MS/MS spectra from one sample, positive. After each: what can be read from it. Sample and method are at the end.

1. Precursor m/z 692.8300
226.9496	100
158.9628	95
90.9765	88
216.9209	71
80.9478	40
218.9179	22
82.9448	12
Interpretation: Likely inorganic or metal-containing ion. Confidence 0.80. Retention time: 163 s.

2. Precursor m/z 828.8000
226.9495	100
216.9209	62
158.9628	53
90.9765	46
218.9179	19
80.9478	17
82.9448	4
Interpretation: Likely salt cluster ion: C11H11O22ClNa13+. Confidence 0.81. Retention time: 163 s.

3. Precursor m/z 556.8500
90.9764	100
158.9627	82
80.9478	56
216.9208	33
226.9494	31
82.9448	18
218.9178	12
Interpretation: Likely inorganic or metal-containing ion. Confidence 0.80. Retention time: 163 s.

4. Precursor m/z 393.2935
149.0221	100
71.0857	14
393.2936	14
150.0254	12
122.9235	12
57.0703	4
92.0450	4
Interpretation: Composition C22H42NaO4+; not identified further. Retention time: 160 s.

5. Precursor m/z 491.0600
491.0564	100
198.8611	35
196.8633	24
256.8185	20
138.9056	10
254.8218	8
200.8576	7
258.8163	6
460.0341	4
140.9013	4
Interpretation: Likely inorganic or metal-containing ion. Confidence 0.80. Retention time: 172 s.

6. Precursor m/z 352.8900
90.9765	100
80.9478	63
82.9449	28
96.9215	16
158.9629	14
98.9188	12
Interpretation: Likely inorganic or metal-containing ion. Confidence 0.80. Retention time: 164 s.

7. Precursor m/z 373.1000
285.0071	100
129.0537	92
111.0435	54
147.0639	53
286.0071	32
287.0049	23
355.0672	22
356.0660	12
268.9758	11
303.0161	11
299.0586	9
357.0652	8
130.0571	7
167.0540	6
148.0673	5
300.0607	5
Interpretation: Likely magnesium adduct ion: MgC18H18N2O4Na+. Confidence 0.52. Retention time: 90 s.

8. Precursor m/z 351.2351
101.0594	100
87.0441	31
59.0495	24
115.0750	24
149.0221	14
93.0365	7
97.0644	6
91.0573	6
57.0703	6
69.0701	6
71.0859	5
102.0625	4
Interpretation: Ion C17H35O7+, likely [M+H]+ of C17H34O7; structure open. Confidence 0.77. Retention time: 102 s.
Assigned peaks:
  115.0750 C6H11O2+
  101.0594 C5H9O2+
  97.0644 C6H9O+
  87.0441 C4H7O2+
  71.0859 C5H11+
  69.0701 C5H9+
  59.0495 C3H7O+
  57.0703 C4H9+

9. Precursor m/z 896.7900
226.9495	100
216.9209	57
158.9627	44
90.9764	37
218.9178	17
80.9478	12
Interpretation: Likely salt cluster ion: C12H12O24ClNa14+. Confidence 0.86. Retention time: 163 s.

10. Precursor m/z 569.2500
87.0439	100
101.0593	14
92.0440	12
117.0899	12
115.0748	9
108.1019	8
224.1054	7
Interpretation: Low-mass fragments fit 115.0748 C6H11O2+, 101.0593 C5H9O2+, 87.0439 C4H7O2+. Formula candidates: C23H41N2O14+ (78% of fragment height). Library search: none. Retention time: 90 s.

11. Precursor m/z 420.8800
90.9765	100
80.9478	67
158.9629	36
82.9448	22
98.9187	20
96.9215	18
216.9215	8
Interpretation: Likely inorganic or metal-containing ion. Confidence 0.80. Retention time: 164 s.

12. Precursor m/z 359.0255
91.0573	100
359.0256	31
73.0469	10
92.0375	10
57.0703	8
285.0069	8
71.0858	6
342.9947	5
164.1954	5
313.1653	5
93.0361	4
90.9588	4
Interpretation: Low-mass fragments fit 71.0858 C5H11+, 57.0703 C4H9+. Formula: undetermined. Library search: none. Retention time: 139 s.

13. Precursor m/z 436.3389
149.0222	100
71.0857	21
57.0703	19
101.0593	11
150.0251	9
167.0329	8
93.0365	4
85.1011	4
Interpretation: Ion C26H46NO4+, likely [M+NH4]+ of C26H42O4; structure open. Class: Benzene and substituted derivatives. Confidence 0.89. Retention time: 126 s.
Structure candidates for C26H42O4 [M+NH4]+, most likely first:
  Dinonyl phthalate, CCCCCCCCCOC(=O)c1ccccc1C(=O)OCCCCCCCCC: 0.11
  Octyl decyl phthalate, CCCCCCCCCCOC(=O)c1ccccc1C(=O)OCCCCCCCC: 0.05
  1-O-heptyl 2-O-undecyl benzene-1,2-dicarboxylate, CCCCCCCCCCCOC(=O)c1ccccc1C(=O)OCCCCCCC: 0.04
  bis(2-ethylheptyl) benzene-1,2-dicarboxylate, CCCCCC(CC)COC(=O)c1ccccc1C(=O)OCC(CC)CCCCC: 0.03
  other: 0.77
Assigned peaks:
  167.0329 C8H7O4+
  149.0222 C8H5O3+
  101.0593 C5H9O2+
  85.1011 C6H13+
  71.0857 C5H11+
  57.0703 C4H9+

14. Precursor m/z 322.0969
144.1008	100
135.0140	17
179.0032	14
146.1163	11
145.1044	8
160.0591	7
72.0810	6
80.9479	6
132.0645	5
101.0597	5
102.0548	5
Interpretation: Low-mass fragments fit 72.0810 C4H10N+. Formula: undetermined. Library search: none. Retention time: 171 s.

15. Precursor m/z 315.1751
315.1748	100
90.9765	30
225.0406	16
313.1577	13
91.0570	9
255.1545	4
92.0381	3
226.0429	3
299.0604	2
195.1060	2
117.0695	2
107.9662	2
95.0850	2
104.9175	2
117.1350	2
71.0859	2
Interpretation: Neutral losses: C2H4O2 to 255.1545. Low-mass fragments fit 117.0695 C9H9+, 95.0850 C7H11+, 71.0859 C5H11+. Formula: undetermined. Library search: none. Retention time: 154 s.

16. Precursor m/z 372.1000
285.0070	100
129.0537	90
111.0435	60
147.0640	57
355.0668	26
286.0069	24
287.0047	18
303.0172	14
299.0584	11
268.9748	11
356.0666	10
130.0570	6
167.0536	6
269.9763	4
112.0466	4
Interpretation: Likely siloxane background ion. Confidence 0.95. Retention time: 87 s.

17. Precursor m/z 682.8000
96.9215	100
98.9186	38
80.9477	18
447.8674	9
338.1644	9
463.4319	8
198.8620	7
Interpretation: Likely inorganic or metal-containing ion. Confidence 0.65. Retention time: 165 s.

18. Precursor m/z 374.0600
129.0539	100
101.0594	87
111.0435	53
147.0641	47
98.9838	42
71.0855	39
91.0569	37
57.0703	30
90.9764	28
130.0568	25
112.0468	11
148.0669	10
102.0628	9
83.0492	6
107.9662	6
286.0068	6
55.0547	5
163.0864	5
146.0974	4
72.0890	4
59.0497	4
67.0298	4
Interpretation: Low-mass fragments fit 129.0539 C6H9O3+, 111.0435 C6H7O2+, 101.0594 C5H9O2+, 83.0492 C5H7O+, 71.0855 C5H11+, 57.0703 C4H9+, 55.0547 C4H7+. Formula: undetermined. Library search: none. Retention time: 152 s.

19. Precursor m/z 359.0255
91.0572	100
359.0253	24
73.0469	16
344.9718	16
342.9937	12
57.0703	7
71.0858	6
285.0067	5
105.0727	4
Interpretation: Low-mass fragments fit 71.0858 C5H11+, 57.0703 C4H9+. Formula: undetermined. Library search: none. Retention time: 83 s.

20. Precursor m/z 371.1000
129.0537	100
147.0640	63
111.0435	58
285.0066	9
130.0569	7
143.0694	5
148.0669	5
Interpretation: Likely magnesium adduct ion: MgC11H23O12+. Confidence 0.54. Retention time: 98 s.

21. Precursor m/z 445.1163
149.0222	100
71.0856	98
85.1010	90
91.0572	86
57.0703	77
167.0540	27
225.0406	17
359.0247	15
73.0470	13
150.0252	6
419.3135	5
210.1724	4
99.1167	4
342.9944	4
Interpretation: Low-mass fragments fit 85.1010 C6H13+, 71.0856 C5H11+, 57.0703 C4H9+. Formula: undetermined. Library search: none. Retention time: 91 s.

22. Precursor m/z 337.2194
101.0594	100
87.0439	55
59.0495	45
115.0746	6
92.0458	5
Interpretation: Formula candidates: C16H33O7+ (84% of fragment height). The first would be C16H32O7 as [M+H]+. Under C16H33O7+: fragment formulas: 115.0746 C6H11O2+, 101.0594 C5H9O2+, 87.0439 C4H7O2+, 59.0495 C3H7O+. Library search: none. Retention time: 128 s.

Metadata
Organism or sample type: Theonella swinhoei
MS platform: Q Exactive
Strain: yellow chemotype
Project: Theonella swinhoei (yellow chemotype) and Entotheonella enriched cell fractions
MassIVE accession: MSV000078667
